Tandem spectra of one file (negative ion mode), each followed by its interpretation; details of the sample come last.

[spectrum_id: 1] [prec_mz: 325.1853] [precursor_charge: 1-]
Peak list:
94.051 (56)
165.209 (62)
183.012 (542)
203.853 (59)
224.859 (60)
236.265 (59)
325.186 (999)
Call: Likely formula C18H30O3S ([M-H]-, ion C18H29O3S-). Class: Benzene and substituted derivatives. A better scan would help confirm this. (p = 0.71). RT = 12.9 min CE 30.
Annotated peaks: 325.186 C18H29O3S- (precursor) | 183.012 C8H7O3S- (loss of C10H22)
Ranked candidates for C18H30O3S [M-H]-: Dodecylbenzenesulfonic acid, CCCCCCCCCCCCc1ccc(S(=O)(=O)O)cc1: 0.23 | 4-dodecan-3-ylbenzenesulfonic acid, CCCCCCCCCC(CC)c1ccc(S(=O)(=O)O)cc1: 0.04 | 2-dodecylbenzenesulfonic acid, CCCCCCCCCCCCc1ccccc1S(=O)(=O)O: 0.04 | not listed: 0.69

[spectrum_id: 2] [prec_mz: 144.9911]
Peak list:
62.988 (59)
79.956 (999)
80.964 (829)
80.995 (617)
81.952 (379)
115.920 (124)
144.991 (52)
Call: Likely inorganic or metal-containing ion. (p = 0.80). RT = 12.9 min CE 30.

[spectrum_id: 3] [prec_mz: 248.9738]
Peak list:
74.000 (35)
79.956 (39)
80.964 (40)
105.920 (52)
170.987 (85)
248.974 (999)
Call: Likely inorganic or metal-containing ion. (p = 0.65). RT = 12.9 min CE 30.

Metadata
Organism or sample type: Homo sapiens
MS platform: Thermo Q Exactive Orbitrap
Strain: 5637 bladder cancer cell line
Time: 24 h
Treatment: normoxia (control)
Method: negative mode, reversed phase
Material: cultured cells
Sample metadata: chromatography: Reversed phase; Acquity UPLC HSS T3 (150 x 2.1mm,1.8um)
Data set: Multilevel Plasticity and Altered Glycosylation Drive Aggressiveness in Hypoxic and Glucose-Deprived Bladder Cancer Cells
